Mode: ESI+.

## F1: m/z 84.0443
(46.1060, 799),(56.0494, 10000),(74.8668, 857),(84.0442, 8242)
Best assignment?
Ion C4H6NO+, likely [M+H]+ of C4H5NO; structure open. This scan alone may not settle the call. The spectrum may be mixed. Eluted at 18.7 min. CE 50.
Assigned peaks: 84.0442 C4H6NO+ (precursor); 56.0494 C3H6N+ loss of CO

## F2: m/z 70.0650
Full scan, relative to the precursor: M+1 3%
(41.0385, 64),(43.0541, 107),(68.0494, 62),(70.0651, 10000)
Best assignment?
The ion is C4H8N+. Eluted at 18.7 min. CE 50.
Assigned peaks: 70.0651 C4H8N+ (precursor); 43.0541 C3H7+ loss of HCN; 41.0385 C3H5+ loss of CH3N

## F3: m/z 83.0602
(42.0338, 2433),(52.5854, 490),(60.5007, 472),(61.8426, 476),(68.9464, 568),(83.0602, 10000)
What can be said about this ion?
The ion is C4H7N2+. Eluted at 18.7 min. CE 50.
Assigned peaks: 83.0602 C4H7N2+ (precursor); 42.0338 C2H4N+ loss of C2H3N

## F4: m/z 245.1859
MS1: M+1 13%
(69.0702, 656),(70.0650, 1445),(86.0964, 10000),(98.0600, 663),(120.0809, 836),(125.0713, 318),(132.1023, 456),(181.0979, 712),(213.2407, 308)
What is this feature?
[M+H]+ of C12H24N2O3; a weak lead is H-Leu-Ile-OH, CCC(C)C(NC(=O)C(N)CC(C)C)C(=O)O or something close to it. Likely class: Carboxylic acids and derivatives. Eluted at 18.7 min. CE 50.
Assigned peaks: 132.1023 C6H14NO2+; 120.0809 C8H10N+; 98.0600 C5H8NO+; 86.0964 C5H12N+; 70.0650 C4H8N+; 69.0702 C5H9+

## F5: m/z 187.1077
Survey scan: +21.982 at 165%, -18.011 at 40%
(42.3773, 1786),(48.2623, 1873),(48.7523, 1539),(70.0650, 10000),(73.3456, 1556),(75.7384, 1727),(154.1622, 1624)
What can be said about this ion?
The ion is C8H15N2O3+. This scan alone may not settle the call. Some main peaks are unassigned, so the spectrum may be mixed. Eluted at 18.8 min. CE 50.

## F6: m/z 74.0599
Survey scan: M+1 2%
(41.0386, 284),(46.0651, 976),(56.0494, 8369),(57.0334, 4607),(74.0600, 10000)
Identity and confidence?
Ion C3H8NO+, likely [M+H]+ of C3H7NO; structure open. Eluted at 18.8 min. CE 50.
Assigned peaks: 74.0600 C3H8NO+ (precursor); 57.0334 C3H5O+ loss of NH3; 56.0494 C3H6N+ loss of H2O; 46.0651 C2H8N+ loss of CO
Structure candidates for C3H7NO [M+H]+, most likely first: Aminoacetone, CC(=O)CN (0.39); Propanamide, CCC(N)=O (0.09); 2-aminoprop-2-en-1-ol, C=C(N)CO (0.03); other (0.49)

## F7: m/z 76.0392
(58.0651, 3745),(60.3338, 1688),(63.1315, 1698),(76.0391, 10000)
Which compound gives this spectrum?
Tentative composition C2H6NO2+. This scan alone may not settle the call. Eluted at 18.8 min. CE 50.

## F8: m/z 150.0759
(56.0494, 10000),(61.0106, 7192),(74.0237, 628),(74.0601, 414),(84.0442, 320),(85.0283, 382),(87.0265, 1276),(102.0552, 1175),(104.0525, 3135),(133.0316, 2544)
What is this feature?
Ion C5H12NO4+, likely [M+H]+ of C5H11NO4; structure open. Some main peaks are unassigned, so the spectrum may be mixed. The spectrum may be mixed. Eluted at 18.8 min. CE 50.

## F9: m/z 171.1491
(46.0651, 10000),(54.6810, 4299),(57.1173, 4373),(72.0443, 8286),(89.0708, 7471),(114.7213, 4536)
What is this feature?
Tentatively 3-Cyclohexyl-1,1-dimethylurea, CN(C)C(=O)NC1CCCCC1 (C9H18N2O, [M+H]+). Likely class: Organic carbonic acids and derivatives. The spectrum may be mixed. Eluted at 18.8 min. CE 50.
Assigned peaks: 89.0708 C3H9N2O+ loss of C6H10; 72.0443 C3H6NO+ loss of C6H13N; 46.0651 C2H8N+
Structure candidates for C9H18N2O [M+H]+, most likely first: 3-Cyclohexyl-1,1-dimethylurea, CN(C)C(=O)NC1CCCCC1 (0.65); other (0.35)

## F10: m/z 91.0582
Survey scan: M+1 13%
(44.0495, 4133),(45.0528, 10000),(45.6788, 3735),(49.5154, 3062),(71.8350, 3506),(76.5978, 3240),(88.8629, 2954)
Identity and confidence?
The ion is C3H8NO2+. What was isolated is the M+1 isotope of that ion. Eluted at 18.8 min. CE 50.

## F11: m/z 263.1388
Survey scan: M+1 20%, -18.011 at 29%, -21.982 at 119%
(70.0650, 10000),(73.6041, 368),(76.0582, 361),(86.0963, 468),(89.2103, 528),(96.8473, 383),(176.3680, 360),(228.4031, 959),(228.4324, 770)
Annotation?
Tentative composition C14H19N2O3+. Eluted at 18.8 min. CE 50.
Assigned peaks: 86.0963 C5H12N+; 70.0650 C4H8N+
Structure candidates for C14H18N2O3 [M+H]+, most likely first: Prolylyphenylalanine, O=C(O)C(Cc1ccccc1)NC(=O)C1CCCN1 (0.27); other (0.73)

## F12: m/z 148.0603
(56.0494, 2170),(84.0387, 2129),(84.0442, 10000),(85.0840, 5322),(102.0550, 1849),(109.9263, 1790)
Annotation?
Tentatively glutamic acid, NC(CCC(=O)O)C(=O)O (C5H9NO4, [M+H]+). Likely class: Carboxylic acids and derivatives. The spectrum may be mixed. Eluted at 18.8 min. CE 50.
Assigned peaks: 102.0550 C4H8NO2+ loss of CH2O2; 84.0442 C4H6NO+ loss of CH2O2 + H2O; 56.0494 C3H6N+ loss of C2H4O4
Structure candidates for C5H9NO4 [M+H]+, most likely first: glutamic acid, NC(CCC(=O)O)C(=O)O (0.62); other (0.38)

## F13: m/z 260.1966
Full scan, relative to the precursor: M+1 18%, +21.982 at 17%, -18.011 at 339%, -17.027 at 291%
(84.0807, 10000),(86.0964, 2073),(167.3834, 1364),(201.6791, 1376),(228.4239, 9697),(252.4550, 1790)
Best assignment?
Ion C12H26N3O3+, likely [M+H]+ of C12H25N3O3; structure open. Some main peaks are unassigned, so the spectrum may be mixed. Eluted at 18.8 min. CE 50.

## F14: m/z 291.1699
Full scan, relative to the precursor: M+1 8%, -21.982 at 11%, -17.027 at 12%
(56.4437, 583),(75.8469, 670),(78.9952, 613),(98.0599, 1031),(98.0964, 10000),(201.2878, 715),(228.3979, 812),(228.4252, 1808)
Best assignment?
Ion C16H23N2O3+, likely [M+H]+ of C16H22N2O3; structure open. Eluted at 18.8 min. CE 50.
Assigned peaks: 98.0964 C6H12N+; 98.0599 C5H8NO+
Structure candidates for C16H22N2O3 [M+H]+, most likely first: ethyl piperidinoacetylaminobenzoate, CCOC(=O)c1ccc(NC(=O)CN2CCCCC2)cc1 (0.48); other (0.52)

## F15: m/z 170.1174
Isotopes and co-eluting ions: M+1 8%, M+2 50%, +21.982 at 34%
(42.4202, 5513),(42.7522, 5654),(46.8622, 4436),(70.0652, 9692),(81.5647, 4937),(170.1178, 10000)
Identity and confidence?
The ion is C9H16NO2+. This scan alone may not settle the call. Some main peaks are unassigned, so the spectrum may be mixed. Eluted at 18.8 min. CE 50.

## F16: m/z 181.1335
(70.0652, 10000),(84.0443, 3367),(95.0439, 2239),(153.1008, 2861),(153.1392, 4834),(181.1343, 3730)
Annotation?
Ion C10H17N2O+, likely [M+H]+ of C10H16N2O; structure open. The spectrum may be mixed. Eluted at 18.8 min. CE 50.
Assigned peaks: 181.1343 C10H17N2O+ (precursor); 153.1392 C9H17N2+ loss of CO; 84.0443 C4H6NO+ loss of C6H11N; 70.0652 C4H8N+
Structure candidates for C10H16N2O [M+H]+, most likely first: 2-(3,4-dihydro-2H-pyrrol-4-yl)piperidine-1-carbaldehyde, O=CN1CCCCC1C1C=NCC1 (0.15); other (0.85)

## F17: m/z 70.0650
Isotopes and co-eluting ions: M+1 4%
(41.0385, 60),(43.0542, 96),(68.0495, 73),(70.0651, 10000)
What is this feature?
The ion is C4H8N+. Eluted at 18.8 min. CE 50.
Assigned peaks: 70.0651 C4H8N+ (precursor); 43.0542 C3H7+ loss of HCN; 41.0385 C3H5+ loss of CH3N

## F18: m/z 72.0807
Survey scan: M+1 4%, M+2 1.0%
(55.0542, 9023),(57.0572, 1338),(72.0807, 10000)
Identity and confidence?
The ion is C4H10N+. May be an in-source fragment. Eluted at 18.8 min. CE 50.
Assigned peaks: 72.0807 C4H10N+ (precursor); 55.0542 C4H7+ loss of NH3

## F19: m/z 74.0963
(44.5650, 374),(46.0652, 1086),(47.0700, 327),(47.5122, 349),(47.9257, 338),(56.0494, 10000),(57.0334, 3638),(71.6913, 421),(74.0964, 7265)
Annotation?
Ion C4H12N+, likely [M+H]+ of C4H11N; structure open. The spectrum may be mixed. Eluted at 18.8 min. CE 50.

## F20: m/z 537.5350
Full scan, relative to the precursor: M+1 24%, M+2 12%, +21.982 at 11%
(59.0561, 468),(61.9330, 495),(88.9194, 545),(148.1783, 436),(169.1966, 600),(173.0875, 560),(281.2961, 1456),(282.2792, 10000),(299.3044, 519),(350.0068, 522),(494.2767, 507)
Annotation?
Tentative composition C34H69N2O2+. Eluted at 18.8 min. CE 50.
Assigned peaks: 282.2792 C18H36NO+
Structure candidates for C34H68N2O2 [M+H]+, most likely first: N-[2-(hexadecanoylamino)ethyl]hexadecanamide, CCCCCCCCCCCCCCCC(=O)NCCNC(=O)CCCCCCCCCCCCCCC (0.46); 2-hexyl-N-[2-(2-hexyldecanoylamino)ethyl]decanamide, CCCCCCCCC(CCCCCC)C(=O)NCCNC(=O)C(CCCCCC)CCCCCCCC (0.06); other (0.48)

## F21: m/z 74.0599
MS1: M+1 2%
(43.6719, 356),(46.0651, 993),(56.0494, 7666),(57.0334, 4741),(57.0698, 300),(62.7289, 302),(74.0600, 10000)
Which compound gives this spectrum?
Ion C3H8NO+, likely [M+H]+ of C3H7NO; structure open. Eluted at 18.8 min. CE 50.
Assigned peaks: 74.0600 C3H8NO+ (precursor); 57.0334 C3H5O+ loss of NH3; 56.0494 C3H6N+ loss of H2O; 46.0651 C2H8N+ loss of CO
Structure candidates for C3H7NO [M+H]+, most likely first: Aminoacetone, CC(=O)CN (0.39); Propanamide, CCC(N)=O (0.09); 2-aminoprop-2-en-1-ol, C=C(N)CO (0.03); other (0.49)

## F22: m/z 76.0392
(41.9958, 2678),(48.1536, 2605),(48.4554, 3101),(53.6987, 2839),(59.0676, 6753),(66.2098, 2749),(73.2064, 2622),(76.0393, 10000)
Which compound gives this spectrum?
Tentative composition C2H6NO2+. This scan alone may not settle the call. Some main peaks are unassigned, so the spectrum may be mixed. Eluted at 18.8 min. CE 50.

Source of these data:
Sample origin: Escherichia coli
MS platform: Thermo Orbitrap Exploris 240
Sample: strain: clinical isolate; material: culture supernatant; dose: 4x MIC; time: 0 h
Data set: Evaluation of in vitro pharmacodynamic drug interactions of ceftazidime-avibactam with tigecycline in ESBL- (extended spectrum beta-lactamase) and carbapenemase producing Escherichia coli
